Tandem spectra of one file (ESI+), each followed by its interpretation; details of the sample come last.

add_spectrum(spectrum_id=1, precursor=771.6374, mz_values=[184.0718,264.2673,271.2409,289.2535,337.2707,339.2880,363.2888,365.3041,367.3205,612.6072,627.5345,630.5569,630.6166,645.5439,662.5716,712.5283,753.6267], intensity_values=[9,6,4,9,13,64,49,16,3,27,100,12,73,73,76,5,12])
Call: Best ion formula, uncertain: C44H88N2O6P+. Retention 468 s.

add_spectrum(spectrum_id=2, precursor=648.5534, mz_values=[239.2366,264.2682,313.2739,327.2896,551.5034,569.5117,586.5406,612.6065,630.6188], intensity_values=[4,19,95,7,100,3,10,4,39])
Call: Best ion formula, uncertain: C40H74NO5+. Retention 470 s.
Peak formulas, by exact mass: m/z 239.2366 C16H31O+; m/z 264.2682 C18H34N+; m/z 313.2739 C19H37O3+; m/z 327.2896 C20H39O3+; m/z 551.5034 C35H67O4+ (C5H7NO lost)

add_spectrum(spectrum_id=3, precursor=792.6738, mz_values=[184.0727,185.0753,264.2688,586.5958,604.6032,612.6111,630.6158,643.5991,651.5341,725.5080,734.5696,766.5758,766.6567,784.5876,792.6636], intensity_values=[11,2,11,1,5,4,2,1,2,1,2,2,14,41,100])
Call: Best ion formula, uncertain: C48H90NO7+. This scan alone may not settle the call. Retention 474 s.

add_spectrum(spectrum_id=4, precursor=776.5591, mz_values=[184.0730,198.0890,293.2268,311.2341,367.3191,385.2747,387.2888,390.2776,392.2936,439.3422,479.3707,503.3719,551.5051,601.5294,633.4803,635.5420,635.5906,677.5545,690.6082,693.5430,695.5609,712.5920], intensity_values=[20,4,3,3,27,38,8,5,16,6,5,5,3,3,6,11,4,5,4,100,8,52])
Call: Best ion formula, uncertain: C45H79NO7P+. Retention 482 s.

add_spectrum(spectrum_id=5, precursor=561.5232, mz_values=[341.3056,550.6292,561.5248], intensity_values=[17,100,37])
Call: Reads as inorganic or metal-containing ion. Retention 483 s.

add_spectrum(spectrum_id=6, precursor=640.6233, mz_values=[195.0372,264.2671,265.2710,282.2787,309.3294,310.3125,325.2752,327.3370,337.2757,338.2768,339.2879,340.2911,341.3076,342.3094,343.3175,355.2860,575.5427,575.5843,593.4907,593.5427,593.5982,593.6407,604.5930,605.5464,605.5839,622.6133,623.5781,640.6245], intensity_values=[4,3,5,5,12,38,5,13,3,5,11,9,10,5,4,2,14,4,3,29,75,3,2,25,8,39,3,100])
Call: Best ion formula, uncertain: C40H82NO4+. Retention 493 s.

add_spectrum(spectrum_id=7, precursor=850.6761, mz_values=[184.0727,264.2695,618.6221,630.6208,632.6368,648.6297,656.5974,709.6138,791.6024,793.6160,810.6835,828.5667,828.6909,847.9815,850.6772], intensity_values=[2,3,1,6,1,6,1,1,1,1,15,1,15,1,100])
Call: Probably HexCer 42:1;O3, C48H93NO9, as [M+Na]+. Retention 494 s.
Peak formulas, by exact mass: m/z 264.2695 C18H34N+; m/z 630.6208 C42H80NO2+; m/z 632.6368 C42H82NO2+; m/z 791.6024 C45H84NaO9+ (C3H9N lost); m/z 850.6772 C48H93NNaO9+ precursor

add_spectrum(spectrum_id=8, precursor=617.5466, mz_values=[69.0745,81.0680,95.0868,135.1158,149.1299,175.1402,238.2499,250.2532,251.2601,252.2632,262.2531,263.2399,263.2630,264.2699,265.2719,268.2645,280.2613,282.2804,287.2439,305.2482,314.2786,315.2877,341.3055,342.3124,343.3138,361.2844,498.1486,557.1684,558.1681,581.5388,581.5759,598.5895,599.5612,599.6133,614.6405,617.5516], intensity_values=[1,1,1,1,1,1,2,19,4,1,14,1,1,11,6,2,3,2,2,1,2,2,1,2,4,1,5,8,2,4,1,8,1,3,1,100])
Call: Candidate ion formulas, none certain: C35H73N2O6+ (48% of fragment height). Retention 495 s.

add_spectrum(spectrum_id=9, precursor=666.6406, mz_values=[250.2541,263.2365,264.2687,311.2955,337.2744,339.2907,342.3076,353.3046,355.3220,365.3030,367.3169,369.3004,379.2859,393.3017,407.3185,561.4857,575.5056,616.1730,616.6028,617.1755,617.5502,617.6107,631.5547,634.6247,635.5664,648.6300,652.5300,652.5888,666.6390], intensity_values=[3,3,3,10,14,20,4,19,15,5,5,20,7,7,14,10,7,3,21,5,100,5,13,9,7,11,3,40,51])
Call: Best ion formula, uncertain: C42H84NO4+. Retention 495 s.

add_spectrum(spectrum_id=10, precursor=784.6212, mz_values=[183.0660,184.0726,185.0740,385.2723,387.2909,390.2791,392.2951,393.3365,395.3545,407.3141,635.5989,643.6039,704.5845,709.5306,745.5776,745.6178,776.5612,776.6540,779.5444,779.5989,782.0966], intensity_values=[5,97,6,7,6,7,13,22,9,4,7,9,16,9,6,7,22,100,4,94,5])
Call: Best ion formula, uncertain: C45H87NO7P+. Retention 497 s.

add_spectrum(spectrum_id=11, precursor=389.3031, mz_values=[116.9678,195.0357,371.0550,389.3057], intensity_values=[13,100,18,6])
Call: No confident match or formula. Retention 500 s.

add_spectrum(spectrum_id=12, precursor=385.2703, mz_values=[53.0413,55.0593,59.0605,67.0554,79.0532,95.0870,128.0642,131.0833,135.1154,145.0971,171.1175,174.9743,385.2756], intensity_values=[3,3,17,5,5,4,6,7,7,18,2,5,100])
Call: Fragments with one fitting formula: 171.1175 C13H15+, 145.0971 C6H13N2O2+, 59.0605 C2H7N2+. Retention 502 s.

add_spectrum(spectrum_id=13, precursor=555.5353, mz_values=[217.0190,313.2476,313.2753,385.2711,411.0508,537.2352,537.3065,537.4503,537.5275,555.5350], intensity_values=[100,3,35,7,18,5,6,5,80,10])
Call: The ion is C35H71O4+. This scan alone may not settle the call. Retention 503 s.

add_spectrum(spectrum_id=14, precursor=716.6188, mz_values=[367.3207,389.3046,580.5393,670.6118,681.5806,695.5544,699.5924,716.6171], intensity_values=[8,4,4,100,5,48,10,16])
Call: Best ion formula, uncertain: C45H82NO5+. Retention 504 s.
Peak formulas, by exact mass: m/z 367.3207 C23H43O3+; m/z 389.3046 C25H41O3+; m/z 670.6118 C44H80NO3+ (CH2O2 lost); m/z 681.5806 C45H77O4+ (H2O + NH3 lost); m/z 699.5924 C45H79O5+ (NH3 lost); m/z 716.6171 C45H82NO5+ precursor

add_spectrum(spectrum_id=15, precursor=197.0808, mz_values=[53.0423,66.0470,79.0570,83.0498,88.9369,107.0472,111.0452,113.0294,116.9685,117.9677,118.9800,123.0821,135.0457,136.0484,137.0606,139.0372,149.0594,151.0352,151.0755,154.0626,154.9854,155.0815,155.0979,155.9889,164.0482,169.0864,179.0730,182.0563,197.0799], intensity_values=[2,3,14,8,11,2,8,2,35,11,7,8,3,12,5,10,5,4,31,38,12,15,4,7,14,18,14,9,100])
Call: C10H13O4+; most likely C10H12O4 as [M+H]+. No structure assigned. Retention 530 s.

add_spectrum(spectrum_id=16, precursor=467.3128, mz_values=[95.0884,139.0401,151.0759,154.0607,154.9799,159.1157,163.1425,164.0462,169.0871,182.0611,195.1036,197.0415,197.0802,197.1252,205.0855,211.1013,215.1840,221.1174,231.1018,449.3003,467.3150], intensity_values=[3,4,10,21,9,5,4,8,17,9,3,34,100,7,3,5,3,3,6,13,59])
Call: Neutral losses: H2O to 449.3003. Fragments with one fitting formula: 154.0607 C6H8N3O2+, 151.0759 C9H11O2+. Retention 530 s.

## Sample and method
Sample origin: Rattus norvegicus
Preparation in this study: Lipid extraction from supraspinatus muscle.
Material: supraspinatus muscle
Time: 30 days after surgery
Health: rotator cuff tear
Setting: right shoulder
Dataset: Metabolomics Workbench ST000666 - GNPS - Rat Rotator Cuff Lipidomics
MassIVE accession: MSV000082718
